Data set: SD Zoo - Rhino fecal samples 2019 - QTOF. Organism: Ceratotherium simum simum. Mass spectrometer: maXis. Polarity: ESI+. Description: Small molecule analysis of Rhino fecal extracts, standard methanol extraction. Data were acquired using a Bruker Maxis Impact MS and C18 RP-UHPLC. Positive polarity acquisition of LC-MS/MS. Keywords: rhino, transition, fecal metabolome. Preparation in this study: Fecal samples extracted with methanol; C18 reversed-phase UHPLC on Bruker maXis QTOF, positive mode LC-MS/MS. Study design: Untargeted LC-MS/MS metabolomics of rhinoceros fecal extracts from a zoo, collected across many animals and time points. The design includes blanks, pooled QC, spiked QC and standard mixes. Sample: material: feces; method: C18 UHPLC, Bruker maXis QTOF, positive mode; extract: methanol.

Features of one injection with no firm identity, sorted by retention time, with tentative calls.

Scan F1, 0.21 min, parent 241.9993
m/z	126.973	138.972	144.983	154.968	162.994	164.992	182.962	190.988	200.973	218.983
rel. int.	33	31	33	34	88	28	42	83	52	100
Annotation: Likely inorganic or metal-containing ion. (p = 0.80)

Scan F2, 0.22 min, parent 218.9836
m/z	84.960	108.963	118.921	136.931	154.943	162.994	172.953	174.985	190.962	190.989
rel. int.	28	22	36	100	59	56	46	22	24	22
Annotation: Likely inorganic or metal-containing ion. (p = 0.80)

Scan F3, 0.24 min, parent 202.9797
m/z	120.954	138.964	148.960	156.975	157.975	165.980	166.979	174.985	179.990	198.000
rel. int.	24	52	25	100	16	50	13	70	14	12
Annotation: Likely inorganic or metal-containing ion. (p = 0.80)

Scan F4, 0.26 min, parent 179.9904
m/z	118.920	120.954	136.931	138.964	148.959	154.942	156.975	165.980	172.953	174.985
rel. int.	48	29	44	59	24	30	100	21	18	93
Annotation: Likely inorganic or metal-containing ion. (p = 0.80)

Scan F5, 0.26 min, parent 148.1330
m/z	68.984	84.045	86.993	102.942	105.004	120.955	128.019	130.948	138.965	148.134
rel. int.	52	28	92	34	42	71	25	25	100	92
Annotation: Ion formula probably C7H18NO2+. Some main peaks are unassigned, so the spectrum may be mixed.

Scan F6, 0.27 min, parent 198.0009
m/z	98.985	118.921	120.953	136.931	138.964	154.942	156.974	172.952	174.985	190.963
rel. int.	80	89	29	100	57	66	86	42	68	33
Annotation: Likely inorganic or metal-containing ion. (p = 0.80)

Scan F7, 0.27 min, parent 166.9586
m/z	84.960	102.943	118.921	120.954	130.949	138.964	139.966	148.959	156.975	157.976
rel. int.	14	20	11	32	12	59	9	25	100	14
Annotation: Likely inorganic or metal-containing ion. (p = 0.80)

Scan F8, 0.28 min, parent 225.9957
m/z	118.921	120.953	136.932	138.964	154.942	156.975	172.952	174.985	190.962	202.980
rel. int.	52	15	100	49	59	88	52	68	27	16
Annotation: Likely inorganic or metal-containing ion. (p = 0.80)
